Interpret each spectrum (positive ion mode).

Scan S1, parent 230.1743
m=212.1649 h=53 C12H22NO2+ loss of H2O
m=207.9481 h=33
m=206.9403 h=100
m=194.1538 h=31 C12H20NO+ loss of 2 H2O
m=166.1587 h=17 C11H20N+ loss of CH2O2 + H2O
m=165.0294 h=8
m=161.9605 h=13
m=159.9812 h=14
m=149.1324 h=38 C11H17+ loss of CH7NO3
m=109.1015 h=12 C8H13+
m=101.0604 h=8 C5H9O2+
m=95.0859 h=8 C7H11+
m=93.0702 h=10 C7H9+
m=81.0703 h=8 C6H9+
m=67.0547 h=8 C5H7+
m=58.0658 h=33 C3H8N+
The ion is C12H24NO3+. Estimated probability 1.00. RT = 8.2 min

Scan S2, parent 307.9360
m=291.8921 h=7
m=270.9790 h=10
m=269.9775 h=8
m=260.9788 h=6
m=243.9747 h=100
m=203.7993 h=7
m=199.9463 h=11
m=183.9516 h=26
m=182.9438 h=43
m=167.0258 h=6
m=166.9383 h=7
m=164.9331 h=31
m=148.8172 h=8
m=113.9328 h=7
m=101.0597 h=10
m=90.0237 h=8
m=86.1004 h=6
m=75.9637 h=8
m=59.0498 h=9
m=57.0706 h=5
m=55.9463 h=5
Reads as inorganic or metal-containing ion. Estimated probability 0.80. RT = 8.3 min

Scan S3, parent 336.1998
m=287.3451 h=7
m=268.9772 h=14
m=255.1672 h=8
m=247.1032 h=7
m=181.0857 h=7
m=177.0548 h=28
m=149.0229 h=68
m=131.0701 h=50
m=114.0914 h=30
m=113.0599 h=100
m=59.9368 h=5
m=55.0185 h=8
Fragments with one fitting formula: 113.0599 C6H9O2+, 55.0185 C3H3O+. RT = 8.4 min

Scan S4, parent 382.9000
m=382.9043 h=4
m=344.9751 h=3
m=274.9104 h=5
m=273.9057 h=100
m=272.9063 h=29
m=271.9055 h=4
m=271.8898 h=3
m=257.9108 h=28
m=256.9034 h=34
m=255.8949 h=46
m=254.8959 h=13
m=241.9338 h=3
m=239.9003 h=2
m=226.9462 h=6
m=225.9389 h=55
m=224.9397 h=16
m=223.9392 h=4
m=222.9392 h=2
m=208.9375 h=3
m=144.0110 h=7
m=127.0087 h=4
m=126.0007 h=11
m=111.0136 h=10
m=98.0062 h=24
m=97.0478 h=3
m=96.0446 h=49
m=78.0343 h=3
Reads as inorganic or metal-containing ion. Estimated probability 0.80. RT = 8.4 min

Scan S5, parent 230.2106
m=216.9368 h=6
m=212.2003 h=6 C13H26NO+ loss of H2O
m=207.9478 h=16
m=206.9402 h=100
m=195.1735 h=10 C13H23O+ loss of H2O + NH3
m=195.1377 h=41
m=188.9307 h=8
m=177.1630 h=41 C13H21+ loss of 2 H2O + NH3
m=177.1275 h=21
m=159.9824 h=7
m=157.0495 h=4
m=149.1321 h=8 C11H17+ loss of C2H11NO2
m=148.8120 h=5
m=147.9518 h=5
m=141.9709 h=8
m=139.1110 h=9
m=137.0957 h=8
m=135.1165 h=21 C10H15+ loss of C3H13NO2
m=129.0548 h=6
m=125.0962 h=6 C8H13O+
m=121.1012 h=26 C9H13+
m=111.0804 h=17 C7H11O+
m=111.0441 h=17
m=109.1012 h=10 C8H13+
m=107.0855 h=19 C8H11+
m=101.0596 h=9 C5H9O2+
m=97.1013 h=21 C7H13+
m=97.0651 h=8 C6H9O+
m=95.0858 h=26 C7H11+
m=93.0700 h=6 C7H9+
m=83.0859 h=21 C6H11+
m=81.0702 h=22 C6H9+
m=69.0703 h=22 C5H9+
m=67.0547 h=4 C5H7+
m=57.0704 h=4 C4H9+
m=55.0547 h=7 C4H7+
Likely formula C13H24O2 ([M+NH4]+, ion C13H28NO2+). Estimated probability 0.91. RT = 8.4 min

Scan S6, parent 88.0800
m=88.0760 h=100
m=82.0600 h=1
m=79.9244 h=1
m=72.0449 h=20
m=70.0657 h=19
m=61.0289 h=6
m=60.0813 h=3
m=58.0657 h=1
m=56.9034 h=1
No confident match or formula. RT = 8.5 min

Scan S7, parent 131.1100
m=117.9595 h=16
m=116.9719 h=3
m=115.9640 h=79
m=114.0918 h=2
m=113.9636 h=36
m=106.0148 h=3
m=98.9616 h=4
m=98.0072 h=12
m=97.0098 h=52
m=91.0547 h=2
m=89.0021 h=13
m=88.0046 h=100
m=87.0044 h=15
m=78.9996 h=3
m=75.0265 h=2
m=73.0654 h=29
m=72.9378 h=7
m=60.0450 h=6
Not annotated. RT = 8.7 min

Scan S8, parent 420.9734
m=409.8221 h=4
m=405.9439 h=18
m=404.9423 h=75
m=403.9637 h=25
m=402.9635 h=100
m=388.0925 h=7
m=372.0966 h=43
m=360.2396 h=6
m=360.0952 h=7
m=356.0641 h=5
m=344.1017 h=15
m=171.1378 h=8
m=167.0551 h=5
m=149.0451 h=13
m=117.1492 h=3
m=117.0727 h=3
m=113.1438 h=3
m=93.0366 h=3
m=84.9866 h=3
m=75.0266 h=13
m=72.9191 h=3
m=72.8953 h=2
Reads as inorganic or metal-containing ion. Estimated probability 0.80. RT = 8.9 min

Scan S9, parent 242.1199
m=226.0970 h=8
m=225.0937 h=100 C12H17O2S+ loss of NH3
m=207.0851 h=5
m=201.1028 h=4
m=194.1945 h=4
m=177.9557 h=19
m=141.9585 h=13
m=118.0381 h=3
m=113.9639 h=4
m=113.0598 h=4
m=109.1017 h=5 C8H13+
m=107.0858 h=4
m=95.0858 h=7 C7H11+
m=81.0703 h=4 C6H9+
m=57.0826 h=3
Ion formula probably C12H20NO2S+. Estimated probability 0.52. RT = 8.9 min.
Structure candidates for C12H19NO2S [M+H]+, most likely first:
CCSc1cc(OC)c(CCN)cc1OC: 0.10
other: 0.90

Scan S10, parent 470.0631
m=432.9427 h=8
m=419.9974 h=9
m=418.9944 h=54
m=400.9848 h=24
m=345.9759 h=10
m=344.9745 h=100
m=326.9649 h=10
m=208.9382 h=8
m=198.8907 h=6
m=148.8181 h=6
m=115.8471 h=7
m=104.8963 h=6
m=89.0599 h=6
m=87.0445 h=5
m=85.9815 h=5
Reads as inorganic or metal-containing ion. Estimated probability 0.80. RT = 9.1 min

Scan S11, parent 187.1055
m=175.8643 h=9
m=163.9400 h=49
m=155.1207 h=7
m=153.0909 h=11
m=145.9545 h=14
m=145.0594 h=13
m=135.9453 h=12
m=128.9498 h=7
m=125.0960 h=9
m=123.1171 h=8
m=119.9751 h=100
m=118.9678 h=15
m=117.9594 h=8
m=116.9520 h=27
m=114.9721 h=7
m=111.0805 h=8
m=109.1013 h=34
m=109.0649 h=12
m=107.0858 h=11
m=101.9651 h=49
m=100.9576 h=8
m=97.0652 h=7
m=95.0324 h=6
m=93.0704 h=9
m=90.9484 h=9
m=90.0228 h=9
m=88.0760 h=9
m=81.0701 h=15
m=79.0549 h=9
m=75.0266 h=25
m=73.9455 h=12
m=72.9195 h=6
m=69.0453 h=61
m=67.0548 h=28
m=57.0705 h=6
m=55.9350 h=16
Mass differences fit C3H6 to 145.0594. Fragments with one fitting formula: 145.0594 C5H9N2O3+, 88.0760 C4H10NO+, 57.0705 C4H9+. RT = 9.2 min

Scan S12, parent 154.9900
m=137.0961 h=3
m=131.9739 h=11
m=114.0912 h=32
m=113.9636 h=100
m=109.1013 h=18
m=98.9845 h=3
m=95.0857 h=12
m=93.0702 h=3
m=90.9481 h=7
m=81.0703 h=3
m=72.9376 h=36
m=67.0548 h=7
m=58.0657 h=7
Probably not a sample metabolite as such: iron adduct ion, FeC4H7N2O+. Estimated probability 0.96. RT = 9.2 min

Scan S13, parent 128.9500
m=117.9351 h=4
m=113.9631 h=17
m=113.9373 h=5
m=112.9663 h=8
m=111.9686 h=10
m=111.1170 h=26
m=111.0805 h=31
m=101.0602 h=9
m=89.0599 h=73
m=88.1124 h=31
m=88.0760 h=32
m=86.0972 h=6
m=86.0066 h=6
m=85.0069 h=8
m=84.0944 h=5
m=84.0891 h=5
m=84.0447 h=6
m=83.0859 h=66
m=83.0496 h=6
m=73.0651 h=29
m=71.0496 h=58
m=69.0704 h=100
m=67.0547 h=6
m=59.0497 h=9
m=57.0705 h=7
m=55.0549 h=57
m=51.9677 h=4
Not annotated. RT = 9.3 min

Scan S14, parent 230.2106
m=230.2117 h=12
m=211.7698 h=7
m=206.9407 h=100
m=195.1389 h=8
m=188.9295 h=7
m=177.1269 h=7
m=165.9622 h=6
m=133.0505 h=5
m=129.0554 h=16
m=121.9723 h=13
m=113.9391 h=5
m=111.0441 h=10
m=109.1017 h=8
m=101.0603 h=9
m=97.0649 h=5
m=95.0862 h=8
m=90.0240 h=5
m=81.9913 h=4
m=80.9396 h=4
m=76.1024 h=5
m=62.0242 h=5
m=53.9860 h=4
Fragments with one fitting formula: 101.0603 C5H9O2+. RT = 9.3 min

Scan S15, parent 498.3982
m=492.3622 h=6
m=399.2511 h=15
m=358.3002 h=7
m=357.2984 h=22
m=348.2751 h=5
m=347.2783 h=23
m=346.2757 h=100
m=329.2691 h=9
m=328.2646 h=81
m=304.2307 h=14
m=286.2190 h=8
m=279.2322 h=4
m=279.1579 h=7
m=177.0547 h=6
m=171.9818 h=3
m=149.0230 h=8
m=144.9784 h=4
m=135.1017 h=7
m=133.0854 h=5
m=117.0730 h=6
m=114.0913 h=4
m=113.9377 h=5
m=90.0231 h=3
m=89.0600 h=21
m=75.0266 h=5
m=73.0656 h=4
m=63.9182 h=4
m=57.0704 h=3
The ion is C25H56NO8+. This scan alone may not settle the call. Much of the strong signal is not assigned to this ion. RT = 9.8 min

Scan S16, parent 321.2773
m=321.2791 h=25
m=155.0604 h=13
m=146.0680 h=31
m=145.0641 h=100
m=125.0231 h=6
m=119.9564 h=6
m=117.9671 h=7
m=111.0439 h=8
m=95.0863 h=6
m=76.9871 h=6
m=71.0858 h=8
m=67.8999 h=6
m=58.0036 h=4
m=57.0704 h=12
Ion formula probably C21H37O2+. This ion alone may not settle the call. RT = 9.9 min

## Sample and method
Organisms in the study include: Bacteria, Fungi
Instrument: Q Exactive Plus
Setting: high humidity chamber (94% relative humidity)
Material: building material coupon swab
Data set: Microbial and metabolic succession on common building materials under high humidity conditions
